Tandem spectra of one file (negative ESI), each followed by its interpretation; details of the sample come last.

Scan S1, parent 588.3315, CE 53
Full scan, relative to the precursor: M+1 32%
59.0136 43 C2H3O2-
78.9593 999 O3P-
80.9635 59
91.9749 47
152.9970 40 C3H6O5P-
168.0442 38
224.0686 30
305.2480 135
529.3102 42
530.3193 558
Ion formula probably C29H51NO9P-. This ion alone may not settle the call. Eluted at 9.1 min.

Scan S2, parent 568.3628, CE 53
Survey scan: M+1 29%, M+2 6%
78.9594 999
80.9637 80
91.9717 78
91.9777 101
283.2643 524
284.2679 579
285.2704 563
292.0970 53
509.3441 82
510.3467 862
Tentatively the lipid LPC 18:0 (C26H54NO7P, [M+HCOO]-). Eluted at 9.1 min.

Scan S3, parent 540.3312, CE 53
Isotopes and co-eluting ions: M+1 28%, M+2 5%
78.9594 999 O3P-
80.9641 99
91.9736 231
91.9787 94
255.2333 627 C16H31O2-
256.2368 723
257.2403 619
340.2428 88
481.3243 94
482.3161 788
Likely the lipid LPC 16:0 (C24H50NO7P, [M+HCOO]-). A better scan would help confirm this. Eluted at 9.2 min.

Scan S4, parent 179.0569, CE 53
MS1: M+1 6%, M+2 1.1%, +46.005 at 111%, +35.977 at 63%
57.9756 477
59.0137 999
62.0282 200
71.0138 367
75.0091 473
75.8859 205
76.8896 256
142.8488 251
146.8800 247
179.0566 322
Ion formula probably C7H7N4O2-. A better scan would help confirm this. Some main peaks are unassigned, so the spectrum may be mixed. Eluted at 9.0 min.

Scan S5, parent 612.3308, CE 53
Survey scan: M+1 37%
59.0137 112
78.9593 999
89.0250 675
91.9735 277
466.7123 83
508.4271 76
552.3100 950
Formula candidates: C31H51NO9P-, score 0.76. The first would be C31H52NO9P as [M-H]-. Under C31H51NO9P-: main product ions: 552.3100 C29H47NO7P-, 89.0250 C3H5O3-, 78.9593 O3P-, 59.0137 C2H3O2-. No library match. Eluted at 9.1 min.

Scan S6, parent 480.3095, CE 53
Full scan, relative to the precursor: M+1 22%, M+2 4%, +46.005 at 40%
78.9594 900 O3P-
91.9729 20
152.9965 22
168.0438 18
171.1964 17
255.2333 888 C16H31O2-
333.0665 19
346.9124 18
398.3474 19
480.3096 999 C23H47NO7P- (precursor)
C23H47NO7P-; most likely C23H48NO7P as [M-H]-. No structure assigned. Eluted at 9.1 min.
Ranked candidates for C23H48NO7P [M-H]-: CCCCCCCCCCCCCCCC(=O)OCC(O)COP(=O)(O)OCCN(C)C (30%); not listed (70%)

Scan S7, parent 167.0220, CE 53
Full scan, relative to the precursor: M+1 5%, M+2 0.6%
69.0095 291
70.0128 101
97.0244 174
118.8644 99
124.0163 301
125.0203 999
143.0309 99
Ion formula probably C5H3N4O3-. Some main peaks are unassigned, so the spectrum may be mixed. Eluted at 8.9 min.

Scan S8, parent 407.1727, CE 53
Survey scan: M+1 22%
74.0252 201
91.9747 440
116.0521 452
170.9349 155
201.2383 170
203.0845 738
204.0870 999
Ion formula probably C22H23N4O4-. A better scan would help confirm this. Eluted at 9.0 min.

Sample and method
Source: Rattus norvegicus
Instrument: Thermo Q Exactive Orbitrap
Study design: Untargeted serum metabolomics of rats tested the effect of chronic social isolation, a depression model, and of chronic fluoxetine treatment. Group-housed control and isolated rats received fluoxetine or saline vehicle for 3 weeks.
Material: serum
Time: 3 weeks treatment
Treatment: fluoxetine
Dose: 15 mg/kg/day
Health: control (group housed)
Project: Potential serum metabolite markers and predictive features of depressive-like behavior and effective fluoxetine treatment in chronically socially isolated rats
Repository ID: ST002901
